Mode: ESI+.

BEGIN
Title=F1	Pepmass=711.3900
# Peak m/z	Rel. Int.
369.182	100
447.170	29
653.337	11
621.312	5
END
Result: Formula candidates: C32H59N2O15+ 0.23. Eluted at 592 s.

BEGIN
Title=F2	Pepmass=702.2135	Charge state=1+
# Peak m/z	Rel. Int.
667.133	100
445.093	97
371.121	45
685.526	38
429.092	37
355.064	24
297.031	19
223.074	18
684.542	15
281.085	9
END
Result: Likely siloxane background ion. A better scan would help confirm this. (p = 0.93). Eluted at 721 s.

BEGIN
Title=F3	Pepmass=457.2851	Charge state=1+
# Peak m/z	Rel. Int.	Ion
401.224	100	C24H34O3P+ (C4H8 lost)
345.162	55	C20H26O3P+
457.287	43	precursor
289.099	4
END
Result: C28H42O3P+; most likely C28H41O3P as [M+H]+. No structure assigned. (p = 0.71). Eluted at 750 s.
Candidates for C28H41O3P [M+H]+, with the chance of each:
- CC(C)(C)c1cc(C(C)(C)C)c2op(O)oc3c(C(C)(C)C)cc(C(C)(C)C)cc3c2c1: 0.27
- something else: 0.73

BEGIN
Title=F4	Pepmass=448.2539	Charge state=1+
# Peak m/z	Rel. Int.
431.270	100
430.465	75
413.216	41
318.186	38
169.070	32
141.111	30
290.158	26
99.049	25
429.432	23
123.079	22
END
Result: Neutral losses: H2O + NH3 to 413.216. Eluted at 790 s.

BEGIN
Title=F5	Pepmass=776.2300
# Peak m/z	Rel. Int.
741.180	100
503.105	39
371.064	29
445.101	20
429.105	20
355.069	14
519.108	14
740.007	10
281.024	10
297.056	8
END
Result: Likely siloxane background ion. A better scan would help confirm this. (p = 0.93). Eluted at 832 s.

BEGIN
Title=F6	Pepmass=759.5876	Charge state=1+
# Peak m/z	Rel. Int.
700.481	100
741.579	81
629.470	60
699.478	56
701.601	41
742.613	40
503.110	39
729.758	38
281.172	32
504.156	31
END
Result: Neutral losses: H2O to 741.579. Eluted at 964 s.

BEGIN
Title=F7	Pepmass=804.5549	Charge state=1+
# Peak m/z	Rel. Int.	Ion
184.043	100
744.548	69	C45H77O6P+•
745.515	26	C44H74O7P+ (C2H5NO lost)
620.546	9
743.575	7
621.513	4
787.508	4
786.591	4
END
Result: Ion formula probably C46H79NO8P+. A better scan would help confirm this. (p = 0.70). Eluted at 1007 s.

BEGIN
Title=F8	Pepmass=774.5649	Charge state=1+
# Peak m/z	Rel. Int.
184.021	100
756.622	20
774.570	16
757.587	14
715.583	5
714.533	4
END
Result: Ion formula probably C42H81NO9P+. A better scan would help confirm this. Eluted at 1008 s.

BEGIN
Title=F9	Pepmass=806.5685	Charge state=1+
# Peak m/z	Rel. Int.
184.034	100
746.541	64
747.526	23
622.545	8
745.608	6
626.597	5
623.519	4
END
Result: Ion formula probably C46H81NO8P+. A better scan would help confirm this. Eluted at 1081 s.

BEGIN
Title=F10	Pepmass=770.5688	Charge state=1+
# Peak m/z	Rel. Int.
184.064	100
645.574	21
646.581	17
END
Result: Ion formula probably C43H81NO8P+. A better scan would help confirm this. (p = 0.84). Eluted at 1091 s.

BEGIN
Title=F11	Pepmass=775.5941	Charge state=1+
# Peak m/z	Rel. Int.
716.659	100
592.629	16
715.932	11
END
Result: Ion formula probably C42H84N2O8P+. Much of the strong signal is not assigned to this ion. Eluted at 1171 s.

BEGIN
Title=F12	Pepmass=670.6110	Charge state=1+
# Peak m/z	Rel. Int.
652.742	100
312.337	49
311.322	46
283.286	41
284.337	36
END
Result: Ion formula C42H81NNaO3+; adduct and structure open. Another ion of the same compound would help confirm this. Eluted at 1470 s.

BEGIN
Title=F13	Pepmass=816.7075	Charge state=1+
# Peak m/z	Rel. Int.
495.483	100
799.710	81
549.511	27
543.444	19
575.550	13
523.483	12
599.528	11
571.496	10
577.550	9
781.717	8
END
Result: Ion formula probably C51H94NO6+. Eluted at 1594 s.

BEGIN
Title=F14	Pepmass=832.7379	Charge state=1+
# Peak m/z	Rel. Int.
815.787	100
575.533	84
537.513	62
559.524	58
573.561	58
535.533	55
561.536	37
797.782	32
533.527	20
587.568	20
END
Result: Ion formula probably C52H98NO6+. Much of the strong signal is not assigned to this ion. Eluted at 1628 s.

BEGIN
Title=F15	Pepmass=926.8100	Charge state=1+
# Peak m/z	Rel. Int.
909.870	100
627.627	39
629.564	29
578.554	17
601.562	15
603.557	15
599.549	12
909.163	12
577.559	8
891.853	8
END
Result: Ion formula C59H106NO6+; adduct and structure open. The selected precursor is its M+2 isotope peak. Eluted at 1671 s.

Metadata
Instrument: LTQ Velos ETD
Run type: pooled QC
Method: LC-MS/MS lipidomics, positive mode
Project: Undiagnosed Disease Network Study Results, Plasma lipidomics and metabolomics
